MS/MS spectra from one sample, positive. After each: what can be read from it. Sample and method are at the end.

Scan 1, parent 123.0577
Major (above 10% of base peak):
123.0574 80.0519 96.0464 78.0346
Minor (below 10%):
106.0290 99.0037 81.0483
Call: Neutral losses: HCN to 96.0464, HNCO to 80.0519. Low-mass fragments fit 78.0346 C5H4N+. Retention time: 9.7 min.

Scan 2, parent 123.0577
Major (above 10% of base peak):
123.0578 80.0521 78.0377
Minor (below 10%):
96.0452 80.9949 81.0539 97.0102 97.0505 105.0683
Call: Neutral losses: HNCO to 80.0521. Low-mass fragments fit 96.0452 C5H6NO+. Retention time: 9.7 min.

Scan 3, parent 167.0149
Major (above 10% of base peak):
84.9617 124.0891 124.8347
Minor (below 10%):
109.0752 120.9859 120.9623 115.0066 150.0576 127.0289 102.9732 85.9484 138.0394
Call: Likely inorganic or metal-containing ion. Estimated probability 0.80. Retention time: 9.7 min.

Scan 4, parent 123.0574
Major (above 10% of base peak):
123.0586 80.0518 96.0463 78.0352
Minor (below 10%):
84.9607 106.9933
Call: Neutral losses: HCN to 96.0463, HNCO to 80.0518, CH3NO to 78.0352. Retention time: 9.7 min.

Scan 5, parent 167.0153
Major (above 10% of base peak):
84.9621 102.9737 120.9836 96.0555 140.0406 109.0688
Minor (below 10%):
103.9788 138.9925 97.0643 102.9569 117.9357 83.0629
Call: Likely inorganic or metal-containing ion. Estimated probability 0.80. Retention time: 9.7 min.

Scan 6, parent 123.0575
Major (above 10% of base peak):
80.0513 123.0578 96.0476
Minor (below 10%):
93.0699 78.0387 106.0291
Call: Neutral losses: HCN to 96.0476, HNCO to 80.0513. Retention time: 9.7 min.

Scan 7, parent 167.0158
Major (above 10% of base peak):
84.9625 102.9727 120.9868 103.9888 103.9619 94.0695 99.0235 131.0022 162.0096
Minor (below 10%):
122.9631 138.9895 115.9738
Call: Likely inorganic or metal-containing ion. Estimated probability 0.80. Retention time: 9.7 min.

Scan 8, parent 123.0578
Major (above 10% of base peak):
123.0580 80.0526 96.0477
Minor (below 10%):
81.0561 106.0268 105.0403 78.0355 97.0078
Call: Neutral losses: HCN to 96.0477, HNCO to 80.0526. Retention time: 9.7 min.

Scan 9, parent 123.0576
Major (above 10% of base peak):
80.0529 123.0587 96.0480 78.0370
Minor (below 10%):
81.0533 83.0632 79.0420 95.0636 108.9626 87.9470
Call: Neutral losses: HNCO to 80.0529, CH3NO to 78.0370. Retention time: 9.8 min.

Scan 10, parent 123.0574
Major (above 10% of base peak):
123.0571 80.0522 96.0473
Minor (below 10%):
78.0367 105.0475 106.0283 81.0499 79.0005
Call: Neutral losses: H2O to 105.0475, HCN to 96.0473, HNCO to 80.0522, CH3NO to 78.0367. Retention time: 9.8 min.

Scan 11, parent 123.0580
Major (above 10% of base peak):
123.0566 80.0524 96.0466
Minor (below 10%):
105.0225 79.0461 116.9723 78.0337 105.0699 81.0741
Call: Neutral losses: HCN to 96.0466, HNCO to 80.0524. Retention time: 9.8 min.

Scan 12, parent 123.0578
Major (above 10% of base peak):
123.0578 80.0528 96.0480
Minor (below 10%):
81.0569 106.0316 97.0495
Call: Neutral losses: HCN to 96.0480, HNCO to 80.0528. Retention time: 9.8 min.

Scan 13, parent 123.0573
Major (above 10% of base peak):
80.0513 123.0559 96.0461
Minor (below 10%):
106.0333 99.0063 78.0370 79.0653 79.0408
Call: Neutral losses: HCN to 96.0461, HNCO to 80.0513. Retention time: 9.8 min.

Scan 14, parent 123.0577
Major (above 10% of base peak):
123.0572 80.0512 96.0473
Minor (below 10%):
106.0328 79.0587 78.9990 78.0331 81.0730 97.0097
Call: Neutral losses: HCN to 96.0473, HNCO to 80.0512. Retention time: 9.9 min.

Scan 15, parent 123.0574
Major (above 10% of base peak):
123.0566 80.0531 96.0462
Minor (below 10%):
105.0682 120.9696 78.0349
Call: Neutral losses: HCN to 96.0462. Low-mass fragments fit 78.0349 C5H4N+. Retention time: 9.9 min.

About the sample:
Species: Mus musculus
Acquired on: maXis
Study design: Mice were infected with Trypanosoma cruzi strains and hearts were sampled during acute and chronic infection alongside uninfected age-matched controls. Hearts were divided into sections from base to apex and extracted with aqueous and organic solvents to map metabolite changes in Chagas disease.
Sample: material: heart tissue; health: uninfected control
Title: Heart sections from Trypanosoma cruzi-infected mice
